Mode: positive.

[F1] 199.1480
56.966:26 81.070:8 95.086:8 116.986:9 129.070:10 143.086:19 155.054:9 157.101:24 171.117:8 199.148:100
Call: Ion formula C15H19+; adduct and structure open. Possibly formed in the source. (p = 1.00). Retention 4.1 min.
Peak assignments: 81.070 = C6H9+ | 95.086 = C7H11+ | 129.070 = C10H9+ | 143.086 = C11H11+ | 157.101 = C12H13+ | 171.117 = C13H15+ | 199.148 = precursor

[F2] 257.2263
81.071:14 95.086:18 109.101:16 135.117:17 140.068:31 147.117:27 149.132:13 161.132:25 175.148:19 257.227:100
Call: Ion formula C19H29+; adduct and structure open. (p = 1.00). Retention 4.1 min.
Peak assignments: 81.071 = C6H9+ | 95.086 = C7H11+ | 109.101 = C8H13+ | 135.117 = C10H15+ | 147.117 = C11H15+ | 149.132 = C11H17+ | 161.132 = C12H17+ | 175.148 = C13H19+ | 257.227 = precursor
Structure candidates, most likely first: 0.16 Androstane-3,17-diol, CC12CCC3C(CCC4CC(O)CCC43C)C1CCC2O as [M+H-2H2O]+ | 0.09 CC12CCCC1C1CC=C3CC(O)CCC3(C)C1CC2 as [M+H-H2O]+ | 0.09 CC12CCCC=C1CCC1C2CCC2(C)C(O)CCC12 as [M+H-H2O]+ | 0.66 other

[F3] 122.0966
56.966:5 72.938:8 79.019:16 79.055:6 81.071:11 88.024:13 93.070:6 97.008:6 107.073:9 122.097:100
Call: Ion formula C8H12N+; adduct and structure open. Retention 4.1 min.

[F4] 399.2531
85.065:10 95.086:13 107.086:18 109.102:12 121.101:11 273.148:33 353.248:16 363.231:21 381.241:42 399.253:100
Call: Ion formula C25H35O4+; adduct and structure open. Class: Prenol lipids. (p = 1.00). Retention 4.2 min.
Peak assignments: 85.065 = C5H9O+ | 95.086 = C7H11+ | 107.086 = C8H11+ | 109.102 = C8H13+ | 121.101 = C9H13+ | 273.148 = C17H21O3+ | 353.248 = C24H33O2+ | 363.231 = C25H31O2+ | 399.253 = precursor

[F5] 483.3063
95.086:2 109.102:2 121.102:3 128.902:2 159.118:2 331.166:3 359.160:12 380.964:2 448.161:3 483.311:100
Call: Fragments with one fitting formula: 159.118 C12H15+, 95.086 C7H11+. Retention 4.0 min.

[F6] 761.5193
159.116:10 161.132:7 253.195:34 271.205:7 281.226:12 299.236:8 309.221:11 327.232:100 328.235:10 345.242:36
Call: Tentative composition C44H73O10+. (p = 0.75). Retention 4.0 min.
Peak assignments: 161.132 = C12H17+ | 253.195 = C19H25+ | 281.226 = C21H29+ | 309.221 = C22H29O+ | 327.232 = C22H31O2+ | 345.242 = C22H33O3+
Structure candidates for C22H36O5 [2M+H]+, most likely first: 0.30 Bisnorcholic acid, CC(C(=O)O)C1CCC2C3C(O)CC4CC(O)CCC4(C)C3CC(O)C12C | 0.13 Dinoravicholic acid, CC(C(=O)O)C1C(O)CC2C3C(O)CC4CC(O)CCC4(C)C3CCC21C | 0.04 Dinorhyocholic acid, CC(C(=O)O)C1CCC2C3C(O)C(O)C4CC(O)CCC4(C)C3CCC12C | 0.53 other

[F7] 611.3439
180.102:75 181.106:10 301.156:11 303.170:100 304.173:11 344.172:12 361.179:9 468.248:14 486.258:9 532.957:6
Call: Ion C33H47N4O7+, likely [M+H]+ of C33H46N4O7; structure open. Class: Tetrapyrroles and derivatives. A better scan would help confirm this. (p = 0.82). Retention 4.1 min.
Peak assignments: 180.102 = C10H14NO2+ | 301.156 = C17H21N2O3+ | 303.170 = C17H23N2O3+ | 344.172 = C16H26NO7+

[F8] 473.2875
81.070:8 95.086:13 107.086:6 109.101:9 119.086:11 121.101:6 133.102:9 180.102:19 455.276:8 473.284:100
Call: Fragments with one fitting formula: 133.102 C10H13+, 121.101 C9H13+, 119.086 C9H11+, 109.101 C8H13+, 107.086 C8H11+, 95.086 C7H11+, 81.070 C6H9+. Retention 4.2 min.

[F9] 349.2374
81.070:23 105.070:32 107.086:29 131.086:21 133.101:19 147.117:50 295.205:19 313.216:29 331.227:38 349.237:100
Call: [M+H]+ of C21H32O4; a weak lead is Alfadolone, CC12CC(=O)C3C(CCC4CC(O)CCC43C)C1CCC2C(=O)CO or something close to it. (p = 0.68). Retention 4.3 min.
Peak assignments: 81.070 = C6H9+ | 105.070 = C8H9+ | 107.086 = C8H11+ | 131.086 = C10H11+ | 133.101 = C10H13+ | 147.117 = C11H15+ | 295.205 = C21H27O+ | 313.216 = C21H29O2+ | 331.227 = C21H31O3+ | 349.237 = precursor
Structure candidates for C21H32O4 [M+H]+, most likely first: 0.23 Alfadolone, CC12CC(=O)C3C(CCC4CC(O)CCC43C)C1CCC2C(=O)CO | 0.20 CC(=O)C1(O)CCC2C3CCC4CC(O)CCC4(C)C3C(=O)CC21C | 0.07 CC(=O)C1CCC2C3CCC4CC(O)C(O)CC4(C)C3C(=O)CC12C | 0.50 other

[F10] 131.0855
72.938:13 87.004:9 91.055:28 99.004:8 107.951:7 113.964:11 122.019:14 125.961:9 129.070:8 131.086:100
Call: Ion formula C10H11+; adduct and structure open. A better scan would help confirm this. Retention 4.0 min.

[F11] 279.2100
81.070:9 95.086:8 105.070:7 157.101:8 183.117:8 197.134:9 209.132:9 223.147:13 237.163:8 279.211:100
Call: Tentative composition C21H27+. (p = 0.65). Retention 4.0 min.
Peak assignments: 81.070 = C6H9+ | 95.086 = C7H11+ | 105.070 = C8H9+ | 157.101 = C12H13+ | 183.117 = C14H15+ | 197.134 = C15H17+ | 209.132 = C16H17+ | 237.163 = C18H21+ | 279.211 = precursor

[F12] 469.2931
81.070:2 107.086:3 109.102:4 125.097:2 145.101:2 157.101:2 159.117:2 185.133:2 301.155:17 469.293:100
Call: Ion formula C27H42NaO5+; adduct and structure open. This ion alone may not settle the call. (p = 0.93). Retention 4.3 min.
Peak assignments: 81.070 = C6H9+ | 107.086 = C8H11+ | 109.102 = C8H13+ | 125.097 = C8H13O+ | 145.101 = C11H13+ | 157.101 = C12H13+ | 159.117 = C12H15+ | 185.133 = C14H17+ | 469.293 = precursor

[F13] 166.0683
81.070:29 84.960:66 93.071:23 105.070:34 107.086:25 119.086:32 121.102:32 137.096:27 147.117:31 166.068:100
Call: Fragments with one fitting formula: 119.086 C9H11+, 107.086 C8H11+, 105.070 C8H9+, 81.070 C6H9+. Retention 4.1 min.

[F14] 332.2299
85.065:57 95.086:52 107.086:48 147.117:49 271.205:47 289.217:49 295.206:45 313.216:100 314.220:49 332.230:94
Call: Tentative composition C21H31O3+. The selected precursor is its M+1 isotope peak. (p = 0.79). Retention 4.1 min.

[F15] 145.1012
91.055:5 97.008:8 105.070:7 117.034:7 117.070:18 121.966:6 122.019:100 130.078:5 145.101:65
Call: Ion formula C11H13+; adduct and structure open. Much of the strong signal is not assigned to this ion. Retention 4.0 min.

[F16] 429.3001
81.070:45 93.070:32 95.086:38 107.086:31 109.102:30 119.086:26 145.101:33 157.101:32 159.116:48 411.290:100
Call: Mass differences fit H2O to 411.290. Fragments with one fitting formula: 157.101 C12H13+, 145.101 C11H13+, 119.086 C9H11+, 109.102 C8H13+, 107.086 C8H11+, 95.086 C7H11+, 93.070 C7H9+, 81.070 C6H9+. Retention 4.0 min.

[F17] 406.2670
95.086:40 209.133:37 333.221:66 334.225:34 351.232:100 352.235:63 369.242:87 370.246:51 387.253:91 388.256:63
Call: Ion C24H37O5+, likely [M+H]+ of C24H36O5; structure open. Class: Steroids and steroid derivatives. The selected precursor is its M+1 isotope peak. (p = 0.73). Retention 4.0 min.

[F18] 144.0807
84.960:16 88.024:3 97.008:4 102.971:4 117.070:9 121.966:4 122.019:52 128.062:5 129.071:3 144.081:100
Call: Tentative composition C10H10N+. This spectrum alone may not be enough to confirm it. Retention 4.2 min.

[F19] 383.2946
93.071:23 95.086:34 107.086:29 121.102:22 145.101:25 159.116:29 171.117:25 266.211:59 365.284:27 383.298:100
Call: Mass differences fit H2O to 365.284. Fragments with one fitting formula: 171.117 C13H15+, 145.101 C11H13+, 121.102 C9H13+, 107.086 C8H11+, 95.086 C7H11+, 93.071 C7H9+. Retention 4.2 min.

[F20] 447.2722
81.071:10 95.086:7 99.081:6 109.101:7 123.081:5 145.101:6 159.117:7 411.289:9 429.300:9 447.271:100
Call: Ion C24H40NaO6+, likely [M+Na]+ of C24H40O6; structure open. (p = 0.86). Retention 3.9 min.
Peak assignments: 81.071 = C6H9+ | 95.086 = C7H11+ | 99.081 = C6H11O+ | 109.101 = C8H13+ | 123.081 = C8H11O+ | 145.101 = C11H13+ | 159.117 = C12H15+ | 447.271 = precursor

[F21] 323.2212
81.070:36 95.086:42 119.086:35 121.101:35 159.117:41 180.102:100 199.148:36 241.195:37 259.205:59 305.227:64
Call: Tentative composition C19H31O4+. This ion alone may not settle the call. (p = 0.90). Retention 4.1 min.
Peak assignments: 81.070 = C6H9+ | 95.086 = C7H11+ | 119.086 = C9H11+ | 121.101 = C9H13+ | 159.117 = C12H15+ | 241.195 = C18H25+ | 259.205 = C18H27O+

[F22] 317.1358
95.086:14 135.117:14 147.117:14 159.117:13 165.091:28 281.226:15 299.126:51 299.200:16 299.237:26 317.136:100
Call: Ion C16H22NaO5+, likely [M+Na]+ of C16H22O5; structure open. (p = 0.86). Retention 4.2 min.
Peak assignments: 95.086 = C7H11+ | 135.117 = C10H15+ | 147.117 = C11H15+ | 159.117 = C12H15+ | 165.091 = C10H13O2+ | 299.126 = C16H20NaO4+ | 317.136 = precursor

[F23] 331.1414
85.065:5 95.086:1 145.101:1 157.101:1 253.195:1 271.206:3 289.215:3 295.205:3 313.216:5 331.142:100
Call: Fragments with one fitting formula: 95.086 C7H11+, 85.065 C5H9O+. Retention 4.2 min.

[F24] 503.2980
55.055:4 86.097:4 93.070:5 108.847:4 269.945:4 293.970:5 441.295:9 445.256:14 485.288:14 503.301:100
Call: Mass differences fit H2O to 485.288. Fragments with one fitting formula: 93.070 C7H9+, 86.097 C5H12N+. Often a marker: 86.097 (leucine or isoleucine immonium); isomers are possible. Retention 3.9 min.

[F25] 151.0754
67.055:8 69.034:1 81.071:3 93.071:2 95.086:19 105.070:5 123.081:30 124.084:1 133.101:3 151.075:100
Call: Ion C9H11O2+, likely [M+H]+ of C9H10O2; structure open. (p = 0.72). Retention 4.3 min.
Peak assignments: 67.055 = C5H7+ | 69.034 = C4H5O+ | 81.071 = C6H9+ | 93.071 = C7H9+ | 95.086 = C7H11+ | 105.070 = C8H9+ | 123.081 = C8H11O+ | 151.075 = precursor
Structure candidates for C9H10O2 [M+H]+, most likely first: 0.12 2-Ethyl-4-(2-furanyl)-2-propenal, CCC(C=O)=Cc1ccco1 | 0.06 2-methyl-3-(3-methylfuran-2-yl)prop-2-enal, CC(C=O)=Cc1occc1C | 0.82 other

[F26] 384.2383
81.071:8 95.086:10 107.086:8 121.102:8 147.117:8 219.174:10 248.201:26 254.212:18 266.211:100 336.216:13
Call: Tentative composition C20H34NO6+. (p = 0.76). Retention 4.2 min.
Peak assignments: 81.071 = C6H9+ | 95.086 = C7H11+ | 107.086 = C8H11+ | 121.102 = C9H13+ | 147.117 = C11H15+ | 219.174 = C15H23O+ | 248.201 = C16H26NO+ | 254.212 = C15H28NO2+ | 266.211 = C16H28NO2+ | 336.216 = C19H30NO4+

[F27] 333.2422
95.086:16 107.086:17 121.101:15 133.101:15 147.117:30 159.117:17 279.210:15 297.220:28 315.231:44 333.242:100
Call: Ion C21H33O3+, likely [M+H]+ of C21H32O3; structure open. Class: Steroids and steroid derivatives. (p = 0.88). Retention 4.0 min.
Peak assignments: 95.086 = C7H11+ | 107.086 = C8H11+ | 121.101 = C9H13+ | 133.101 = C10H13+ | 147.117 = C11H15+ | 159.117 = C12H15+ | 279.210 = C21H27+ | 333.242 = precursor
Structure candidates for C21H32O3 [M+H]+, most likely first: 0.30 Alfaxalone, CC(=O)C1CCC2C3CCC4CC(O)CCC4(C)C3C(=O)CC12C | 0.13 CC(=O)C1=CCC2C3CCC4CC(O)C(O)CC4(C)C3CCC12C | 0.12 21-Hydroxypregnenolone, CC12CCC(O)CC1=CCC1C2CCC2(C)C(C(=O)CO)CCC12 | 0.08 CC(=O)C1CCC2C3CC(O)=C4CC(O)CCC4(C)C3CCC12C | 0.37 other

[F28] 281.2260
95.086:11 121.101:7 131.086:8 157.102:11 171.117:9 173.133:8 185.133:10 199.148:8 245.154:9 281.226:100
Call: Tentative composition C21H29+. (p = 0.84). Retention 3.9 min.
Peak assignments: 95.086 = C7H11+ | 121.101 = C9H13+ | 131.086 = C10H11+ | 157.102 = C12H13+ | 171.117 = C13H15+ | 173.133 = C13H17+ | 185.133 = C14H17+ | 199.148 = C15H19+ | 281.226 = precursor
Structure candidates for C21H28 [M+H]+, most likely first: 0.13 C=C1CCC2C3CC=C4C=C(C)CCC4(C)C3=CCC12C | 0.87 other

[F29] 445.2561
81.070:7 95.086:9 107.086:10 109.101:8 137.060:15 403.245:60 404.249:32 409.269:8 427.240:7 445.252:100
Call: Mass differences fit C2H2O to 403.245. Fragments with one fitting formula: 109.101 C8H13+, 107.086 C8H11+, 95.086 C7H11+, 81.070 C6H9+. Retention 4.2 min.

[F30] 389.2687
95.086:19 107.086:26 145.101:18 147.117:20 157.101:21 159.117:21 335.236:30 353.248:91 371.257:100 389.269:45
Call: Ion formula C24H37O4+; adduct and structure open. Class: Steroids and steroid derivatives. A better scan would help confirm this. (p = 0.91). Retention 4.2 min.
Peak assignments: 95.086 = C7H11+ | 107.086 = C8H11+ | 145.101 = C11H13+ | 147.117 = C11H15+ | 157.101 = C12H13+ | 159.117 = C12H15+ | 335.236 = C24H31O+ | 353.248 = C24H33O2+ | 371.257 = C24H35O3+ | 389.269 = precursor

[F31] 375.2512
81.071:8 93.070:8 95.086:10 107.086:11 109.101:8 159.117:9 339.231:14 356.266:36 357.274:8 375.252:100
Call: Ion formula C23H35O4+; adduct and structure open. (p = 0.91). Retention 4.2 min.
Peak assignments: 81.071 = C6H9+ | 93.070 = C7H9+ | 95.086 = C7H11+ | 107.086 = C8H11+ | 109.101 = C8H13+ | 159.117 = C12H15+ | 339.231 = C23H31O2+ | 375.252 = precursor

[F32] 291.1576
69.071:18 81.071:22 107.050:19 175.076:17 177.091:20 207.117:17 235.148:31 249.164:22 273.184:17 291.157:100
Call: Tentative composition C15H24NaO4+. A better scan would help confirm this. (p = 0.76). Retention 4.2 min.
Peak assignments: 69.071 = C5H9+ | 81.071 = C6H9+ | 107.050 = C7H7O+ | 177.091 = C11H13O2+ | 291.157 = precursor

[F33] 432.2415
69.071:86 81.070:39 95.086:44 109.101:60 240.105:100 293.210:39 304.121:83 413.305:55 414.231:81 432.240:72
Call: Tentative composition C21H38NO6S+. (p = 0.50). Retention 4.1 min.
Peak assignments: 69.071 = C5H9+ | 81.070 = C6H9+ | 95.086 = C7H11+ | 109.101 = C8H13+ | 240.105 = C12H18NO2S+ | 304.121 = C13H22NO5S+ | 414.231 = C21H36NO5S+ | 432.240 = precursor

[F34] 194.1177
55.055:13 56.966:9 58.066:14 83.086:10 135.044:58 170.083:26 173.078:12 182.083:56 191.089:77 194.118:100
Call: Tentative composition C11H16NO2+. A better scan would help confirm this. Retention 4.1 min.

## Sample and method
Organism: Rattus norvegicus
Instrument: Q Exactive
Sample metadata: method: C18 reverse phase, positive mode, Q Exactive; sleep: sleep deprivation; material: feces; latitude and longitude as deposited: 42.06 N, 87.67 W; time: time point 3; extract: methanol-water methanol-water (1:1); strain: Sprague Dawley; treatment: prebiotic diet (GOS and polydextrose)
Study: ONR Primary - Stool and Plasma
